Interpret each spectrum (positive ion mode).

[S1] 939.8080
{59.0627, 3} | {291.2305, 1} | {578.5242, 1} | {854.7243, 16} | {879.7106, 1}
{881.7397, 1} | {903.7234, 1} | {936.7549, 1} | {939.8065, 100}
Tentative composition C59H107N2O6+. Another ion of the same compound would help confirm this. Observed at 10.3 min.
Peak assignments: 291.2305 C19H31O2+ | 854.7243 C54H96NO6+ loss of C5H11N | 939.8065 precursor

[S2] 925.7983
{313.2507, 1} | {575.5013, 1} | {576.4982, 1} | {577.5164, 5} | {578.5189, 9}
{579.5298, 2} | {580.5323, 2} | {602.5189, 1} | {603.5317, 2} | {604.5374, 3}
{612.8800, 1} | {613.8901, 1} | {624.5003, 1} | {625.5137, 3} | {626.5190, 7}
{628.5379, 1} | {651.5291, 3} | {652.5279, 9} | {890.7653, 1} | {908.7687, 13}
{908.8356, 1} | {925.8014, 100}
The ion is C59H106NO6+. Likely class: Glycerolipids. What was isolated is the M+1 isotope of that ion. Observed at 10.3 min.

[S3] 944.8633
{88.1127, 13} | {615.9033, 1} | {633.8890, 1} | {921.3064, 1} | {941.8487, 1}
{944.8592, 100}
Tentative composition C60H114NO6+. Observed at 10.4 min.

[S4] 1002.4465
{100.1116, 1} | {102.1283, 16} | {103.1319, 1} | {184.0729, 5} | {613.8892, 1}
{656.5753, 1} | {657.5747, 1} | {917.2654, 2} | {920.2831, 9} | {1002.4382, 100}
Fragments with one fitting formula: 102.1283 C6H16N+, 100.1116 C6H14N+. No formula scored well. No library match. Observed at 10.4 min.

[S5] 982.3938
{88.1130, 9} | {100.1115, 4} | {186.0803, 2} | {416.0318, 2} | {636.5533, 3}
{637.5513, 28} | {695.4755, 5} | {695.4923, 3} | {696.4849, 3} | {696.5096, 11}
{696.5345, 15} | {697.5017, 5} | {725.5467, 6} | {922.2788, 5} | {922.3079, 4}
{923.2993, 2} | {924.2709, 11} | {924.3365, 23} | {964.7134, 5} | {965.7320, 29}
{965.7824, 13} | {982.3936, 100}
Fragments with one fitting formula: 100.1115 C6H14N+, 88.1130 C5H14N+. No formula scored well. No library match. Observed at 10.5 min.

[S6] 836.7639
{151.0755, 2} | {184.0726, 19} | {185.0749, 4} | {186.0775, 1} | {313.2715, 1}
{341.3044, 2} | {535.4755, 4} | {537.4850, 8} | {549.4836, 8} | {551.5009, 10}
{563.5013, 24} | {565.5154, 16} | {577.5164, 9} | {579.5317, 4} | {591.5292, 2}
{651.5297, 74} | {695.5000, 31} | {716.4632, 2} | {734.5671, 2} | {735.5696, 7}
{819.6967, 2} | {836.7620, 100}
Tentative composition C52H102NO6+. This scan alone may not settle the call. Observed at 10.5 min.

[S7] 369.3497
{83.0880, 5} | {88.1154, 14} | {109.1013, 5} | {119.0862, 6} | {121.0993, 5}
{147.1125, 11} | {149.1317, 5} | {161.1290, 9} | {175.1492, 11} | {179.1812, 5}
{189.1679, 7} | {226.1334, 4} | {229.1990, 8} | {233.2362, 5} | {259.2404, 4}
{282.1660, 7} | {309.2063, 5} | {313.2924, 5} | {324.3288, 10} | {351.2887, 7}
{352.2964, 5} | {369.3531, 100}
Tentative composition C27H45+. This scan alone may not settle the call. Observed at 10.8 min.

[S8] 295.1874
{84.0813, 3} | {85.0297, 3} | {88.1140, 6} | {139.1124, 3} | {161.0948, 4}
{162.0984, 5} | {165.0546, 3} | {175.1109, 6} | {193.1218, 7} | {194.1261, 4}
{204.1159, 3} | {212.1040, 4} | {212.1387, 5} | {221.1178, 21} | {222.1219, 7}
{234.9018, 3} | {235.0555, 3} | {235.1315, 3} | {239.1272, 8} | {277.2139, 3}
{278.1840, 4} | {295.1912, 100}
Fragments with one fitting formula: 139.1124 C9H15O+, 84.0813 C5H10N+. No formula scored well. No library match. Observed at 11.4 min.

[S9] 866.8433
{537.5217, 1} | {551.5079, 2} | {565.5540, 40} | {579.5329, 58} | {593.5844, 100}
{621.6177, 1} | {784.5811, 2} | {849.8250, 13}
Tentative composition C55H110NO5+. Observed at 11.4 min.

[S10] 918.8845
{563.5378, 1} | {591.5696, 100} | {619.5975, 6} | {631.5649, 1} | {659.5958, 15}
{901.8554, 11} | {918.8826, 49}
Likely formula C59H112O5 ([M+NH4]+, ion C59H116NO5+). Observed at 11.4 min.
Peak assignments: 591.5696 C39H75O3+ | 901.8554 C59H113O5+ loss of NH3 | 918.8826 precursor

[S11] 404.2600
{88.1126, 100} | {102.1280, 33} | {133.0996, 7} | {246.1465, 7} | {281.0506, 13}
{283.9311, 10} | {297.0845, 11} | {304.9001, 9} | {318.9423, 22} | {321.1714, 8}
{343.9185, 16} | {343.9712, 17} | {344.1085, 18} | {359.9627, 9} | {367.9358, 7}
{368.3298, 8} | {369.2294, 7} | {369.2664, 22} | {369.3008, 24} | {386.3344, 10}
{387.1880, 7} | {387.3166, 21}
Fragments with one fitting formula: 102.1280 C6H16N+, 88.1126 C5H14N+. No formula scored well. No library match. Observed at 11.5 min.

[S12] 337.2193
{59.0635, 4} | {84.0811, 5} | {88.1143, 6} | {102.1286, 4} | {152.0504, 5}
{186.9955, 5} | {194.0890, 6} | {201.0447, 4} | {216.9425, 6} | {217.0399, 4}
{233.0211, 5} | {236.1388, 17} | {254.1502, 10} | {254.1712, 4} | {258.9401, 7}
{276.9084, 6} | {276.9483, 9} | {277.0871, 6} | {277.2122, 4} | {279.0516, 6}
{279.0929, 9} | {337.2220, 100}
Fragments with one fitting formula: 102.1286 C6H16N+, 84.0811 C5H10N+. Often a marker: 84.0811 (lysine or pipecolate immonium); isomers are possible. No formula scored well. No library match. Observed at 12.2 min.

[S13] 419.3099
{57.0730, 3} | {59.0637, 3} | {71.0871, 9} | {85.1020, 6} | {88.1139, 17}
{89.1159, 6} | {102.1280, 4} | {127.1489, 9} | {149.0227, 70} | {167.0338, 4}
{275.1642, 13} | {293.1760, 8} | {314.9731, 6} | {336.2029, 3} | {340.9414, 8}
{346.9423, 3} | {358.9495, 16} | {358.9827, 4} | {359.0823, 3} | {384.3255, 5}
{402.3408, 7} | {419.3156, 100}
Fragments with one fitting formula: 127.1489 C9H19+, 102.1280 C6H16N+, 85.1020 C6H13+. No formula scored well. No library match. Observed at 12.3 min.

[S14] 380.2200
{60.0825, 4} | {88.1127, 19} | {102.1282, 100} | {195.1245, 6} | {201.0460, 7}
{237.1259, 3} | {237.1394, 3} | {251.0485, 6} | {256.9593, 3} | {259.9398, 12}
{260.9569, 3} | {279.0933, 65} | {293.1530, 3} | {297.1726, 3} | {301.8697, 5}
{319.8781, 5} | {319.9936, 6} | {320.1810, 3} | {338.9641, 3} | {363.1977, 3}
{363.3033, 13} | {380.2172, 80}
Fragments with one fitting formula: 102.1282 C6H16N+, 88.1127 C5H14N+. No formula scored well. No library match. Observed at 12.5 min.

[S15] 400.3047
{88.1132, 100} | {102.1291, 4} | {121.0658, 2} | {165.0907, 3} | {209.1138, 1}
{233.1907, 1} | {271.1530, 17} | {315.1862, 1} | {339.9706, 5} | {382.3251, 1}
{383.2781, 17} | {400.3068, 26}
Tentative composition C22H42NO5+. The call may need more than this one scan. Observed at 12.8 min.

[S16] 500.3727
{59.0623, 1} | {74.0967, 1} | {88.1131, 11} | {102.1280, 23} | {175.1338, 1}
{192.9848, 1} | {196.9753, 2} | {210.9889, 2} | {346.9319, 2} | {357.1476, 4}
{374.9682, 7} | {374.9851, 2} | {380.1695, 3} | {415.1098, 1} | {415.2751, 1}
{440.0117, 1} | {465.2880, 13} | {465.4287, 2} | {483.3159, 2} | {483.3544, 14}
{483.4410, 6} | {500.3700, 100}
Fragments with one fitting formula: 102.1280 C6H16N+, 74.0967 C4H12N+. No formula scored well. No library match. Observed at 13.2 min.

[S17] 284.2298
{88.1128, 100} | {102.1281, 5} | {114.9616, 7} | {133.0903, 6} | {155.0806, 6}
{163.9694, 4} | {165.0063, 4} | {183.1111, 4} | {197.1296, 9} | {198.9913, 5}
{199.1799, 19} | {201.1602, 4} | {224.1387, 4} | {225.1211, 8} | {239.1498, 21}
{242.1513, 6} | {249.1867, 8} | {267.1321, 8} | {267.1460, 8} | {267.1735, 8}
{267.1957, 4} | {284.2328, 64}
Fragments with one fitting formula: 102.1281 C6H16N+, 88.1128 C5H14N+. No formula scored well. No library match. Observed at 13.3 min.

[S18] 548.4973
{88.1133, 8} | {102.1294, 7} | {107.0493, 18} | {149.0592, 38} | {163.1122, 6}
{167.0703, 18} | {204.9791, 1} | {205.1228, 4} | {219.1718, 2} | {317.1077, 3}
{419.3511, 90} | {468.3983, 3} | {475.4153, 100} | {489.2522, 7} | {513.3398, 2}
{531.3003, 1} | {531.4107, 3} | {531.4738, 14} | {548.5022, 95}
Fragments with one fitting formula: 163.1122 C11H15O+, 107.0493 C7H7O+. No formula scored well. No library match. Observed at 13.5 min.

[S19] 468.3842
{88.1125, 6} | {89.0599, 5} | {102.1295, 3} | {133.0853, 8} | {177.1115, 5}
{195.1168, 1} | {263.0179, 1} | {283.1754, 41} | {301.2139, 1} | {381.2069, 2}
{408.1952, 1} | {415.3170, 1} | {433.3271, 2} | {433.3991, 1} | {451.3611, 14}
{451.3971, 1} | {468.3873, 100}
Fragments with one fitting formula: 89.0599 C4H9O2+, 88.1125 C5H14N+. No formula scored well. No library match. Observed at 13.5 min.

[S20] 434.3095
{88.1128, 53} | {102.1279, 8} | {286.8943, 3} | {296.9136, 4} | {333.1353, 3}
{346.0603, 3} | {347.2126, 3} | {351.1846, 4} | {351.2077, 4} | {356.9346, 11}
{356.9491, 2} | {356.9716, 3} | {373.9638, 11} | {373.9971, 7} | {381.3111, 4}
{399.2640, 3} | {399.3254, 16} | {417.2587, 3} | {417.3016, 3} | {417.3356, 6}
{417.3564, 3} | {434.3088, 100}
Fragments with one fitting formula: 102.1279 C6H16N+, 88.1128 C5H14N+. No formula scored well. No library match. Observed at 13.7 min.

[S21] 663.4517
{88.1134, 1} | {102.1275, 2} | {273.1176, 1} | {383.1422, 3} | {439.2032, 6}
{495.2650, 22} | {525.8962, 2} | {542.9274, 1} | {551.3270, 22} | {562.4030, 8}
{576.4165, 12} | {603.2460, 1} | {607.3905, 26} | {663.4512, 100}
Likely Tris(2,4-di-tert-butylphenyl)phosphate, CC(C)(C)c1ccc(OP(=O)(Oc2ccc(C(C)(C)C)cc2C(C)(C)C)Oc2ccc(C(C)(C)C)cc2C(C)(C)C)c(C(C)(C)C)c1 or a close isomer (C42H63O4P, [M+H]+). Likely class: Organic phosphoric acids and derivatives. Observed at 13.7 min.
Structure candidates for C42H63O4P [M+H]+, most likely first: Tris(2,4-di-tert-butylphenyl)phosphate, CC(C)(C)c1ccc(OP(=O)(Oc2ccc(C(C)(C)C)cc2C(C)(C)C)Oc2ccc(C(C)(C)C)cc2C(C)(C)C)c(C(C)(C)C)c1 19% | tris(3,5-ditert-butylphenyl) phosphate, CC(C)(C)c1cc(OP(=O)(Oc2cc(C(C)(C)C)cc(C(C)(C)C)c2)Oc2cc(C(C)(C)C)cc(C(C)(C)C)c2)cc(C(C)(C)C)c1 8% | tris(2,5-ditert-butylphenyl) phosphate, CC(C)(C)c1ccc(C(C)(C)C)c(OP(=O)(Oc2cc(C(C)(C)C)ccc2C(C)(C)C)Oc2cc(C(C)(C)C)ccc2C(C)(C)C)c1 6% | tris(3,4-ditert-butylphenyl) phosphate, CC(C)(C)c1ccc(OP(=O)(Oc2ccc(C(C)(C)C)c(C(C)(C)C)c2)Oc2ccc(C(C)(C)C)c(C(C)(C)C)c2)cc1C(C)(C)C 5% | tris(2,3-ditert-butylphenyl) phosphate, CC(C)(C)c1cccc(OP(=O)(Oc2cccc(C(C)(C)C)c2C(C)(C)C)Oc2cccc(C(C)(C)C)c2C(C)(C)C)c1C(C)(C)C 4% | not listed 58%
Peak assignments: 383.1422 C22H24O4P+ | 439.2032 C26H32O4P+ | 495.2650 C30H40O4P+ loss of C12H24 | 551.3270 C34H48O4P+ loss of C8H16 | 607.3905 C38H56O4P+ loss of C4H8 | 663.4512 precursor

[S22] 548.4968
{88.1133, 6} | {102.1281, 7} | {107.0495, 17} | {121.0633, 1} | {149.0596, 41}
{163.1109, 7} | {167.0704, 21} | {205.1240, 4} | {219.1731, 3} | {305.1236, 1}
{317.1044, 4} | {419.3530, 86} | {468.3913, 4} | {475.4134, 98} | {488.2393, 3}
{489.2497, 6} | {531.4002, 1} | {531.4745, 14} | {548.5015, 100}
Fragments with one fitting formula: 107.0495 C7H7O+, 102.1281 C6H16N+. No formula scored well. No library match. Observed at 13.9 min.

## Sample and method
Source: Mus musculus
Health: diabetic
Enos background: +/+
Genotype: db/db
Material: retina
Title: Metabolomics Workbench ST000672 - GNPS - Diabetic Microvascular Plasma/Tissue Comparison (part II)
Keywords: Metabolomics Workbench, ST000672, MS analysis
